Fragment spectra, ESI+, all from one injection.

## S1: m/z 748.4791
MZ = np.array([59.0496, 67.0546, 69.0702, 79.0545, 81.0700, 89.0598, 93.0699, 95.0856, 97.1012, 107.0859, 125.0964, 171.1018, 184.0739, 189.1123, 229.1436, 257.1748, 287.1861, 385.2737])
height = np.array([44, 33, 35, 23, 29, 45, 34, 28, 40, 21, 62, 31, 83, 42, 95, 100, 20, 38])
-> Small ions: 171.1018 C9H15O3+, 125.0964 C8H13O+, 107.0859 C8H11+, 97.1012 C7H13+, 95.0856 C7H11+, 93.0699 C7H9+, 89.0598 C4H9O2+, 81.0700 C6H9+, 79.0545 C6H7+, 69.0702 C5H9+, 67.0546 C5H7+, 59.0496 C3H7O+. Commonly read as 89.0598 (polyethylene glycol unit), though other structures fit. Formula: undetermined. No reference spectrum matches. tR 6.0 min.

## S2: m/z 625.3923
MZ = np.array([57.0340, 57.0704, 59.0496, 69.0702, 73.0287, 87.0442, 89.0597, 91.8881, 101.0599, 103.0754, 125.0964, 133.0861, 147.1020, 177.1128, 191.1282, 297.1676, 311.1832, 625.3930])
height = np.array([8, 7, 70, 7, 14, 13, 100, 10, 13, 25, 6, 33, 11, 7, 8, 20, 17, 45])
label = ["C3H5O+", "C4H9+", "C3H7O+", "C5H9+", "C3H5O2+", "C4H7O2+", "C4H9O2+", "", "C5H9O2+", "C5H11O2+", "C8H13O+", "C6H13O3+", "C7H15O3+", "C8H17O4+", "C9H19O4+", "C14H26NaO5+", "C15H28NaO5+", "precursor"]
-> Ion C32H58NaO10+, likely [M+Na]+ of C32H58O10; structure open. This ion alone may not settle the call. (p = 0.72). tR 5.9 min.

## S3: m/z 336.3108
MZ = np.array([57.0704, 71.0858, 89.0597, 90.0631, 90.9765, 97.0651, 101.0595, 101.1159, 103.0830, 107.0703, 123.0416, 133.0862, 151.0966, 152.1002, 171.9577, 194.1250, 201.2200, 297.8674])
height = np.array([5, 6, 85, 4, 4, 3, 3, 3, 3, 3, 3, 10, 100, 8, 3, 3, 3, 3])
label = ["C4H9+", "C5H11+", "", "", "", "", "", "", "", "", "", "", "C6H15O4+", "", "", "", "", ""]
-> [M+NH4]+ of C18H38O4; probably Triethylene Glycol Monododecyl Ether, CCCCCCCCCCCCOCCOCCOCCO or a near isomer. Likely class: Organooxygen compounds. (p = 0.77). tR 5.9 min.
Candidates for C18H38O4 [M+NH4]+, with the chance of each: Triethylene Glycol Monododecyl Ether, CCCCCCCCCCCCOCCOCCOCCO 77%; 2-[2-(2-dodecan-2-yloxyethoxy)ethoxy]ethanol, CCCCCCCCCCC(C)OCCOCCOCCO 5%; 2-[2-(2-dodecan-3-yloxyethoxy)ethoxy]ethanol, CCCCCCCCCC(CC)OCCOCCOCCO 4%; other 14%

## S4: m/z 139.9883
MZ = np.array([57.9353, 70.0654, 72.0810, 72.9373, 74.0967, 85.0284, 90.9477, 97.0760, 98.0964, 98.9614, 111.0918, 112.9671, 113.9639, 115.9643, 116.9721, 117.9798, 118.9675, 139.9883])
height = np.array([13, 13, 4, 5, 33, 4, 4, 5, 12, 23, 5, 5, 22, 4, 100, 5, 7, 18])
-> Likely inorganic or metal-containing ion. (p = 0.80). tR 6.0 min.

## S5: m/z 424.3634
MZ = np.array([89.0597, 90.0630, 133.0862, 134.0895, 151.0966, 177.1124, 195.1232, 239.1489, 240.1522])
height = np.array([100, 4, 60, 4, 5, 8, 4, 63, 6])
label = ["", "", "", "", "C6H15O4+", "", "C8H19O5+", "C10H23O6+", ""]
-> [M+NH4]+ of C22H46O6; probably Laureth-5, CCCCCCCCCCCCOCCOCCOCCOCCOCCO or a near isomer. Likely class: Organooxygen compounds. (p = 0.78). tR 5.9 min.
Candidates for C22H46O6 [M+NH4]+, with the chance of each: Laureth-5, CCCCCCCCCCCCOCCOCCOCCOCCOCCO 49%; CCCCCCCCCCC(C)OCCOCCOCCOCCOCCO 17%; CCCCCCCCCC(CC)OCCOCCOCCOCCOCCO 9%; CCCCCCCC(CCCC)OCCOCCOCCOCCOCCO 4%; other 21%

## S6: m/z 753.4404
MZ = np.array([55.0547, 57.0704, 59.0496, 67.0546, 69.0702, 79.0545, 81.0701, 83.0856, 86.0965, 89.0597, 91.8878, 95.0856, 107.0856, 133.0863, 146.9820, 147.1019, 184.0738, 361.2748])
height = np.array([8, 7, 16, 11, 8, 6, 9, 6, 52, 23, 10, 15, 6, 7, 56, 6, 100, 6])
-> Small ions: 147.1019 C7H15O3+, 133.0863 C6H13O3+, 107.0856 C8H11+, 95.0856 C7H11+, 89.0597 C4H9O2+, 86.0965 C5H12N+, 83.0856 C6H11+, 81.0701 C6H9+, 79.0545 C6H7+, 69.0702 C5H9+, 67.0546 C5H7+, 59.0496 C3H7O+, 57.0704 C4H9+, 55.0547 C4H7+. Commonly read as 89.0597 (polyethylene glycol unit), though other structures fit. Formula: undetermined. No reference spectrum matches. tR 6.0 min.

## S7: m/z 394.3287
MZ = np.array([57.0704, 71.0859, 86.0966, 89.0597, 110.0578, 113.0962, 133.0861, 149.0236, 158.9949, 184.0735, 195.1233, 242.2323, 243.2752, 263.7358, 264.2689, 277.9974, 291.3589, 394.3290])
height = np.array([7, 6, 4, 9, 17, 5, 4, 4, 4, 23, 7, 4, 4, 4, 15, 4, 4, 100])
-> Small ions: 133.0861 C6H13O3+, 113.0962 C7H13O+, 89.0597 C4H9O2+, 86.0966 C5H12N+, 71.0859 C5H11+, 57.0704 C4H9+. Commonly read as 133.0861 (polyethylene glycol unit), 89.0597 (polyethylene glycol unit), though other structures fit. Formula: undetermined. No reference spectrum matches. tR 6.0 min.

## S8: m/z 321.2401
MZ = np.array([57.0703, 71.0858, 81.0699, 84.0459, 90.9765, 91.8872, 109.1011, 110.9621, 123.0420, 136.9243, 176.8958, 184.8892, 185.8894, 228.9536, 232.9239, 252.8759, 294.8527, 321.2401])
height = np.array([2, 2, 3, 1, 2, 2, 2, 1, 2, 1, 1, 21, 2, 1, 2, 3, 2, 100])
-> Ion formula C18H34NaO3+; adduct and structure open. This ion alone may not settle the call. tR 5.9 min.

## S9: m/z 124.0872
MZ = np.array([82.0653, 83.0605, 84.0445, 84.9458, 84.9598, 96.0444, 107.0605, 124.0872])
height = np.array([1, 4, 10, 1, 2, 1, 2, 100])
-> Best ion formula, uncertain: C6H10N3+. tR 6.0 min.

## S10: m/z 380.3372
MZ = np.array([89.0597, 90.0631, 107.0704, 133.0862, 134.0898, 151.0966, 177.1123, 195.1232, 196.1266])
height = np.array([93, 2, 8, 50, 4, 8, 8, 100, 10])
label = ["", "", "C4H11O3+", "", "", "C6H15O4+", "", "C8H19O5+", ""]
-> Tentatively 3,6,9,12-Tetraoxatetracosan-1-ol, CCCCCCCCCCCCOCCOCCOCCOCCO or a related isomer (C20H42O5, [M+NH4]+). Likely class: Organooxygen compounds. (p = 0.69). tR 5.9 min.
Candidates for C20H42O5 [M+NH4]+, with the chance of each: 3,6,9,12-Tetraoxatetracosan-1-ol, CCCCCCCCCCCCOCCOCCOCCOCCO 69%; 2-[2-[2-(2-dodecan-2-yloxyethoxy)ethoxy]ethoxy]ethanol, CCCCCCCCCCC(C)OCCOCCOCCOCCO 9%; 2-[2-[2-(2-dodecan-3-yloxyethoxy)ethoxy]ethoxy]ethanol, CCCCCCCCCC(CC)OCCOCCOCCOCCO 6%; other 16%

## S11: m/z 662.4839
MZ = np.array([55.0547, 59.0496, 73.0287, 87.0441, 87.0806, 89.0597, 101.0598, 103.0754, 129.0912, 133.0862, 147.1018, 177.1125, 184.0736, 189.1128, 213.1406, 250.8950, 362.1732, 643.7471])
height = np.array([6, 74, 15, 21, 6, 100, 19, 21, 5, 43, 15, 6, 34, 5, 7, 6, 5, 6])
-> Tentative formulas, best first: C35H68NO10+ (88% of fragment height). If C35H68NO10+: fragment formulas: 189.1128 C9H17O4+, 147.1018 C7H15O3+, 129.0912 C7H13O2+, 103.0754 C5H11O2+, 101.0598 C5H9O2+, 87.0806 C5H11O+, 87.0441 C4H7O2+, 73.0287 C3H5O2+, 59.0496 C3H7O+, 55.0547 C4H7+. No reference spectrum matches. tR 6.0 min.

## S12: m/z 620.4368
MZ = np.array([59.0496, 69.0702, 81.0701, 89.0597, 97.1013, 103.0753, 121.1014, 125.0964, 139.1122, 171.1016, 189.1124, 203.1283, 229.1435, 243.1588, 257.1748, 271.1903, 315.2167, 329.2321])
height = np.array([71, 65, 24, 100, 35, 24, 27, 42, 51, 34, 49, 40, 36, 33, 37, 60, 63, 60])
label = ["C3H7O+", "C5H9+", "C6H9+", "C4H9O2+", "C7H13+", "C5H11O2+", "C9H13+", "C8H13O+", "C9H15O+", "C9H15O3+", "C9H17O4+", "C10H19O4+", "C12H21O4+", "C13H23O4+", "C14H25O4+", "C15H27O4+", "C17H31O5+", "C18H33O5+"]
-> Ion C32H62NO10+, likely [M+NH4]+ of C32H58O10; structure open. (p = 0.77). tR 5.9 min.

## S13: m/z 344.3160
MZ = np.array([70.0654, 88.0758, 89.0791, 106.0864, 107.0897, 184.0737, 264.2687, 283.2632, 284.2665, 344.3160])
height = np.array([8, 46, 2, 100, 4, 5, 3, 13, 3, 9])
label = ["C4H8N+", "C4H10NO+", "", "C4H12NO2+", "", "", "", "C18H35O2+ (loss of C2H7NO)", "", "precursor"]
-> [M+H]+ of C20H41NO3; probably N,N-bis(2-hydroxyethyl)hexadecanamide, CCCCCCCCCCCCCCCC(=O)N(CCO)CCO or a near isomer. Likely class: Fatty Acyls. (p = 0.78). tR 6.0 min.
Candidates for C20H41NO3 [M+H]+, with the chance of each: N,N-bis(2-hydroxyethyl)hexadecanamide, CCCCCCCCCCCCCCCC(=O)N(CCO)CCO 78%; other 22%

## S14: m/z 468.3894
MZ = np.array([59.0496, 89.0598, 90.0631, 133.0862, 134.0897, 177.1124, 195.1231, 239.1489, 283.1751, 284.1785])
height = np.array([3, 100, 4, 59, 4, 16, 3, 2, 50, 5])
label = ["", "", "", "", "", "", "", "", "C12H27O7+", ""]
-> Ion C24H54NO7+, likely [M+NH4]+ of C24H50O7; structure open. Likely class: Organooxygen compounds. (p = 0.90). tR 5.9 min.
Candidates for C24H50O7 [M+NH4]+, with the chance of each: Hexaethylene glycol monododecyl ether, CCCCCCCCCCCCOCCOCCOCCOCCOCCOCCO 15%; CCCCCCCCCCC(C)OCCOCCOCCOCCOCCOCCO (in silico) 5%; CCCCCCCC(CCCC)OCCOCCOCCOCCOCCOCCO 4%; other 76%

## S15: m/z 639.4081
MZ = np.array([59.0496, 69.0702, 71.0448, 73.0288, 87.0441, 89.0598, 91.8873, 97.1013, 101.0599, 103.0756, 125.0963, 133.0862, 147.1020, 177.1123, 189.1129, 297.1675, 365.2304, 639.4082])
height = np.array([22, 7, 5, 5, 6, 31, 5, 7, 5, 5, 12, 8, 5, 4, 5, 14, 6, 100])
label = ["C3H7O+", "C5H9+", "", "C3H5O2+", "C4H7O2+", "C4H9O2+", "", "C7H13+", "C5H9O2+", "C5H11O2+", "C8H13O+", "C6H13O3+", "C7H15O3+", "C8H17O4+", "C9H17O4+", "C14H26NaO5+", "C19H34NaO5+", "precursor"]
-> Best ion formula, uncertain: C33H60NaO10+. (p = 0.66). tR 6.0 min.

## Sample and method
Species: Homo sapiens
MS platform: Q Exactive
Study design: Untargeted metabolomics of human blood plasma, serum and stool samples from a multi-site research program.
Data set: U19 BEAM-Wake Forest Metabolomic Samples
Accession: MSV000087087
